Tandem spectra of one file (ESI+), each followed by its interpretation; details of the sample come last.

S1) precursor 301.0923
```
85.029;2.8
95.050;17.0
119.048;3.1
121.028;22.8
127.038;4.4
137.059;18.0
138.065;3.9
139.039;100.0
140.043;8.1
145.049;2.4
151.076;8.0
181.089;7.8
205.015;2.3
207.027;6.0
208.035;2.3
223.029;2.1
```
Mass differences fit C6H10O5 to 139.039, C6H12O6 to 121.028. Fragments with one fitting formula: 151.076 C9H11O2+, 139.039 C7H7O3+. tR 0.7 min.

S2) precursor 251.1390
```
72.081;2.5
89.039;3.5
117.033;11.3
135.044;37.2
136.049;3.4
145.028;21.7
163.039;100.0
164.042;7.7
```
[M+H]+ of C13H18N2O3, probably Caffeoyl putrescin, NCCCCNC(=O)C=Cc1ccc(O)c(O)c1. Estimated probability 0.88. tR 0.5 min.
Possible structures for C13H18N2O3 [M+H]+ (probability): Caffeoyl putrescin, NCCCCNC(=O)C=Cc1ccc(O)c(O)c1: 0.88; not listed: 0.12
Fragment ions: 163.039 C9H7O3+ caffeoyl acylium; 135.044 C8H7O2+ (*C=Cc1ccc(O)c(O)c1); 117.033 C8H5O+ loss of C5H14N2O2

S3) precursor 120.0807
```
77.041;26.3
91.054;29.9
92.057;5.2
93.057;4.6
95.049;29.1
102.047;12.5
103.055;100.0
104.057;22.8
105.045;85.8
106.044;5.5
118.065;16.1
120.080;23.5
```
The ion is C8H10N+. A better scan would help confirm this. tR 0.5 min.

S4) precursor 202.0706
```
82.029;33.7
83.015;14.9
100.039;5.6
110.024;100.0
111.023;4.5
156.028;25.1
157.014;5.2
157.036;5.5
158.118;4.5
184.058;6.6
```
Best ion formula, uncertain: C8H12NO5+. Estimated probability 0.72. tR 0.5 min.
Fragment ions: 156.028 C6H6NO4+ loss of C2H6O; 110.024 C5H4NO2+ loss of C3H8O3; 100.039 C4H6NO2+ loss of C4H6O3; 82.029 C4H4NO+ loss of C4H8O4

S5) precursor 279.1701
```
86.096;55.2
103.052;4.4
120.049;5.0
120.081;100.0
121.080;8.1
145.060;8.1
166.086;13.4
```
[M+H]+ of C15H22N2O3; a weak lead is H-Phe-Leu-OH, CC(C)CC(NC(=O)C(N)Cc1ccccc1)C(=O)O or something close to it. Estimated probability 0.54. tR 3.5 min.
Fragment ions: 166.086 C9H12NO2+ loss of C6H11NO; 145.060 C5H9N2O3+ loss of C10H14; 120.081 C8H10N+ loss of C7H13NO3; 86.096 C5H12N+ loss of C10H11NO3

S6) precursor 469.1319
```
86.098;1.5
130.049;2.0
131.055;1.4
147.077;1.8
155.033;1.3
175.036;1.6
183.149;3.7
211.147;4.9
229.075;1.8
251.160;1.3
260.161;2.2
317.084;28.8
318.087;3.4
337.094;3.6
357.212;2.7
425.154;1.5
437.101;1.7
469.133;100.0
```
[M+Na]+ of C19H26O12; probably Gaultherin, COC(=O)c1ccccc1OC1OC(COC2OCC(O)C(O)C2O)C(O)C(O)C1O or a near isomer. Estimated probability 0.71. tR 3.4 min.
Fragment ions: 469.133 C19H26NaO12+ (precursor); 317.084 C11H18NaO9+ loss of C8H8O3; 175.036 C8H8NaO3+; 147.077 C8H12NaO+

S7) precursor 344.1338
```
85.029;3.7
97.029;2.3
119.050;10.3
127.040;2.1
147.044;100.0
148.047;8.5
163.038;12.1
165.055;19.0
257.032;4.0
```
[M+NH4]+ of C15H18O8; a weak lead is Coumaroyl Hexoside, O=C(C=Cc1ccc(O)cc1)OC1OC(CO)C(O)C(O)C1O or something close to it. Likely class: Cinnamic acids and derivatives. Estimated probability 0.56. tR 2.0 min.
Possible structures for C15H18O8 [M+NH4]+ (probability): Coumaroyl Hexoside, O=C(C=Cc1ccc(O)cc1)OC1OC(CO)C(O)C(O)C1O: 0.56; O=C(C=Cc1ccccc1O)OC1OC(CO)C(O)C(O)C1O: 0.05; O=C(C=Cc1ccc(O)cc1)OCC1OC(O)C(O)C(O)C1O: 0.04; O=C(O)C=Cc1ccc(OC2OC(CO)C(O)C(O)C2O)cc1: 0.04; not listed: 0.31
Fragment ions: 165.055 C9H9O3+ loss of C6H13NO5; 163.038 C9H7O3+ loss of C6H15NO5; 147.044 C9H7O2+ loss of C6H15NO6; 119.050 C8H7O+

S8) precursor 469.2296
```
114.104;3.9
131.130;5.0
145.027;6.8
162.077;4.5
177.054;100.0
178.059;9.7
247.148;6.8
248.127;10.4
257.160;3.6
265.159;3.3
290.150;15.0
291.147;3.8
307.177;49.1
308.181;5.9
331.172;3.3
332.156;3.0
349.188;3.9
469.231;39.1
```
Likely formula C21H32N4O8 ([M+H]+, ion C21H33N4O8+). Estimated probability 0.72. tR 2.8 min.
Fragment ions: 469.231 C21H33N4O8+ (precursor); 307.177 C15H23N4O3+ loss of C6H10O5; 290.150 C15H20N3O3+ loss of C6H13NO5; 247.148 C19H19+; 177.054 C10H9O3+

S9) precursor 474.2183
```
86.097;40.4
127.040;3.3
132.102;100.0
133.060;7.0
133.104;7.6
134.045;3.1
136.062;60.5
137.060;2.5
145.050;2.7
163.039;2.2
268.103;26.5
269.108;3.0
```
Fragments with one fitting formula: 136.062 C5H6N5+, 86.097 C5H12N+. Possible markers: 136.062 (protonated adenine), 86.097 (leucine or isoleucine immonium). tR 0.4 min.

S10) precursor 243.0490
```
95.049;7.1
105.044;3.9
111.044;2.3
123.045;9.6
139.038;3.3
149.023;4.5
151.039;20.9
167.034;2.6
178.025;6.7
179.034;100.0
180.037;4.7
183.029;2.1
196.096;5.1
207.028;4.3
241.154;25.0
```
Best ion formula, uncertain: C9H8N4NaO3+. Another ion of the same compound would help confirm this. tR 0.4 min.

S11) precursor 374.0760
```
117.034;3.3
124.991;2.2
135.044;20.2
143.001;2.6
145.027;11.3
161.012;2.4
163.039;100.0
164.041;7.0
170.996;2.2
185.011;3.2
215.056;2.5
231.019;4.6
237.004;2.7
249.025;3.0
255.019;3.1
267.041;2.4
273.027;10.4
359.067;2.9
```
Not annotated. tR 2.2 min.

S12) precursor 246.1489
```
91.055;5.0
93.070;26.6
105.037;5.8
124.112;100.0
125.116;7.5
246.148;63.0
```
Tentatively 3beta-Benzoyloxytropane, CN1C2CCC1CC(OC(=O)c1ccccc1)C2 (C15H19NO2, [M+H]+). Estimated probability 0.65. tR 3.7 min.
Possible structures for C15H19NO2 [M+H]+ (probability): 3beta-Benzoyloxytropane, CN1C2CCC1CC(OC(=O)c1ccccc1)C2: 0.65; not listed: 0.35
Fragment ions: 246.148 C15H20NO2+ (precursor); 124.112 C8H14N+ loss of C7H6O2; 93.070 C7H9+ loss of C8H11NO2

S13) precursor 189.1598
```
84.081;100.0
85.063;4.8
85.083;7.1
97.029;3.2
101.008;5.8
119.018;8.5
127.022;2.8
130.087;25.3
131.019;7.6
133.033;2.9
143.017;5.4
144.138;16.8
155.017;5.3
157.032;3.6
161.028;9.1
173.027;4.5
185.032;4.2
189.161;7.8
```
The ion is C9H21N2O2+. A better scan would help confirm this. Estimated probability 0.98. tR 0.2 min.
Fragment ions: 189.161 C9H21N2O2+ (precursor); 144.138 C8H18NO+ loss of CH3NO; 130.087 C6H12NO2+ loss of C3H9N; 84.081 C5H10N+ loss of C4H11NO2

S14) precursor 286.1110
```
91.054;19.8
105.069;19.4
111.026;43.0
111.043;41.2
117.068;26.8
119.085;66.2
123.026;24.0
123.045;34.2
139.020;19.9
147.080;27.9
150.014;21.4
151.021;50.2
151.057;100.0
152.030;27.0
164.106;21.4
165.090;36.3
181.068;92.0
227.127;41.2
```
Likely formula C13H19NO4S ([M+H]+, ion C13H20NO4S+). Estimated probability 0.80. tR 3.7 min.
Fragment ions: 227.127 C12H19O4+ loss of CHNS; 181.068 C10H13OS+ loss of C3H7NO3; 164.106 C10H14NO+ loss of C3H6O3S; 152.030 C8H8OS+•; 151.057 C9H11S+ loss of C4H9NO4; 151.021 C8H7OS+ loss of C5H13NO3; 150.014 C8H6OS+•; 147.080 C10H11O+ loss of C3H9NO3S; 123.045 C7H7O2+ loss of C6H13NO2S; 123.026 C7H7S+ loss of C6H13NO4; 119.085 C9H11+ loss of C4H9NO4S; 111.043 C6H7O2+ loss of C7H13NO2S; 111.026 C6H7S+ loss of C7H13NO4; 105.069 C8H9+ loss of C5H11NO4S; 91.054 C7H7+ loss of C6H13NO4S

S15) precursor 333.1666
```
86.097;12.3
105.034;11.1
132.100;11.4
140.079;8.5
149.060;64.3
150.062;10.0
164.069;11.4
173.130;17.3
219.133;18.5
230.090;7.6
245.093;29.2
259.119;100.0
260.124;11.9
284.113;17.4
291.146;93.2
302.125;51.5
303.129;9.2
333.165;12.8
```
Best ion formula, uncertain: C15H21N6O3+. Estimated probability 0.71. tR 3.6 min.
Fragment ions: 333.165 C15H21N6O3+ (precursor); 302.125 C14H16N5O3+ loss of CH5N; 291.146 C14H19N4O3+ loss of CH2N2; 284.113 C14H14N5O2+ loss of CH7NO; 259.119 C13H15N4O2+ loss of C2H6N2O; 164.069 C7H8N4O+•; 149.060 C9H9O2+ loss of C6H12N6O; 105.034 C7H5O+; 86.097 C5H12N+

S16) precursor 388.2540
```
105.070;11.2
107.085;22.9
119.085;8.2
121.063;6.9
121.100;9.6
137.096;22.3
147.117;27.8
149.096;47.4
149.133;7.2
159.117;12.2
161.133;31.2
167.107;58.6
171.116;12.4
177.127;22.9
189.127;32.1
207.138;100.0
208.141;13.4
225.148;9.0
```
Fragments with one fitting formula: 167.107 C10H15O2+, 161.133 C12H17+, 159.117 C12H15+, 149.133 C11H17+, 149.096 C10H13O+, 147.117 C11H15+, 137.096 C9H13O+, 119.085 C9H11+, 107.085 C8H11+, 105.070 C8H9+. tR 3.4 min.

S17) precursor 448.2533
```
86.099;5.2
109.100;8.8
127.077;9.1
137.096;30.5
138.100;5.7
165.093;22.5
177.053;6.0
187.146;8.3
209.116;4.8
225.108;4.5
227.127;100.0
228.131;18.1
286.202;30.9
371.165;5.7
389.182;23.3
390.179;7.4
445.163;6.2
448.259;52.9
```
Mass differences fit C6H10O5 to 286.202. Fragments with one fitting formula: 137.096 C9H13O+. tR 3.3 min.

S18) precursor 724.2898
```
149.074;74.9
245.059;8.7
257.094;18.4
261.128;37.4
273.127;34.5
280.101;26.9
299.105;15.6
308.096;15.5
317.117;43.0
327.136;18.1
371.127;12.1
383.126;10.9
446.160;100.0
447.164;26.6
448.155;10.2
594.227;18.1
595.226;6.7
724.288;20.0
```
Tentative formulas, best first: C37H46N3O10S+, score 0.09. tR 3.9 min.

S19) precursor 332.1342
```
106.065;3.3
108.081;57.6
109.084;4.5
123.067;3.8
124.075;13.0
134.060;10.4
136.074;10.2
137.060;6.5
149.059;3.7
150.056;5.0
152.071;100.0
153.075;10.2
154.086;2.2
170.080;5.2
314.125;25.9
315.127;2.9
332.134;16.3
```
[M+H]+ of C14H21NO8; a weak lead is Pyridoxine + O-Hex, Cc1ncc(COC2OC(CO)C(O)C(O)C2O)c(CO)c1O or something close to it. Estimated probability 0.67. tR 0.3 min.
Possible structures for C14H21NO8 [M+H]+ (probability): Pyridoxine + O-Hex, Cc1ncc(COC2OC(CO)C(O)C(O)C2O)c(CO)c1O: 0.24; Cc1ncc(COCC2OC(O)C(O)C(O)C2O)c(CO)c1O: 0.06; Cc1ncc(COC2(CO)OC(CO)C(O)C2O)c(CO)c1O: 0.04; not listed: 0.66
Fragment ions: 332.134 C14H22NO8+ (precursor); 314.125 C14H20NO7+ loss of H2O; 170.080 C8H12NO3+ loss of C6H10O5; 152.071 C8H10NO2+ loss of C6H12O6; 150.056 C8H8NO2+ loss of C6H14O6; 137.060 C8H9O2+ loss of C6H13NO6; 134.060 C8H8NO+ loss of C6H14O7; 124.075 C7H10NO+; 108.081 C7H10N+

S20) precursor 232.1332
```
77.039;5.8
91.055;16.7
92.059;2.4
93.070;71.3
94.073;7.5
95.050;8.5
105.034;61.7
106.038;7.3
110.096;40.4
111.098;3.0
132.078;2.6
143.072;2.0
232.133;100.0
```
Tentatively [(1R,5S)-8-azabicyclo[3.2.1]octan-3-yl] benzoate, O=C(OC1CC2CCC(C1)N2)c1ccccc1 (C14H17NO2, [M+H]+). Estimated probability 0.70. tR 3.7 min.
Possible structures for C14H17NO2 [M+H]+ (probability): [(1R,5S)-8-azabicyclo[3.2.1]octan-3-yl] benzoate, O=C(OC1CC2CCC(C1)N2)c1ccccc1: 0.70; not listed: 0.30
Fragment ions: 232.133 C14H18NO2+ (precursor); 110.096 C7H12N+ loss of C7H6O2; 105.034 C7H5O+ loss of C7H13NO; 95.050 C6H7O+ loss of C8H11NO; 93.070 C7H9+ loss of C7H9NO2; 91.055 C7H7+ loss of C7H11NO2; 77.039 C6H5+ loss of C8H13NO2

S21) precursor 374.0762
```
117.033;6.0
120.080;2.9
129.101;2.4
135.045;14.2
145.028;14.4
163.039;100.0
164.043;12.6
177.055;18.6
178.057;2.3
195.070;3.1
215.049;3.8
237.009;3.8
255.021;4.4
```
Unassigned. tR 3.1 min.

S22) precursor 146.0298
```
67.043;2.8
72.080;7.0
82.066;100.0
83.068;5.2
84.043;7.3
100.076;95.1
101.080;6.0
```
Unknown. tR 0.2 min.

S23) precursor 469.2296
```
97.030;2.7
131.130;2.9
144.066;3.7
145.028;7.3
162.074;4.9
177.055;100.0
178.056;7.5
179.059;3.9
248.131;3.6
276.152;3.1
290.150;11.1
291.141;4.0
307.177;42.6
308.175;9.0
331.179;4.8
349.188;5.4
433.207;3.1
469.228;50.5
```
Likely formula C21H32N4O8 ([M+H]+, ion C21H33N4O8+). Estimated probability 0.77. tR 1.3 min.
Fragment ions: 469.228 C21H33N4O8+ (precursor); 308.175 C19H22N3O+ loss of C2H11NO7; 307.177 C15H23N4O3+ loss of C6H10O5; 290.150 C15H20N3O3+ loss of C6H13NO5; 177.055 C10H9O3+; 145.028 C9H5O2+

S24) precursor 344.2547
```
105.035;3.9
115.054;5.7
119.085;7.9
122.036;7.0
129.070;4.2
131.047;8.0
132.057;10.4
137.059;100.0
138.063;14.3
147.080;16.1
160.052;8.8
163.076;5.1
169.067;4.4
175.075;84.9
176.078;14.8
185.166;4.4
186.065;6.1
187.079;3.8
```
Likely formula C17H33N3O4 ([M+H]+, ion C17H34N3O4+). A better scan would help confirm this. Estimated probability 0.81. tR 3.7 min.
Fragment ions: 185.166 C10H21N2O+ loss of C7H13NO3; 175.075 C11H11O2+ loss of C6H23N3O2; 163.076 C10H11O2+ loss of C7H23N3O2; 147.080 C10H11O+ loss of C7H23N3O3; 137.059 C8H9O2+; 132.057 C9H8O+•; 129.070 C10H9+; 119.085 C9H11+; 115.054 C9H7+

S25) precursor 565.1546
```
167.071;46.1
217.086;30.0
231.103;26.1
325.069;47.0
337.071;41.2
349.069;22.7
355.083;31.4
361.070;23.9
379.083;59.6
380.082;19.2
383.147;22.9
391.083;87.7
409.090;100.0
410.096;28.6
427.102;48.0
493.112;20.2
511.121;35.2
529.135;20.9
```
The ion is C26H29O14+. tR 3.5 min.

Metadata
Source given for the study: food metagenome
MS platform: maXis
Method: dilution 1x
Material: jalapeno
Project: GFOP - subsets - Qemistree
Accession: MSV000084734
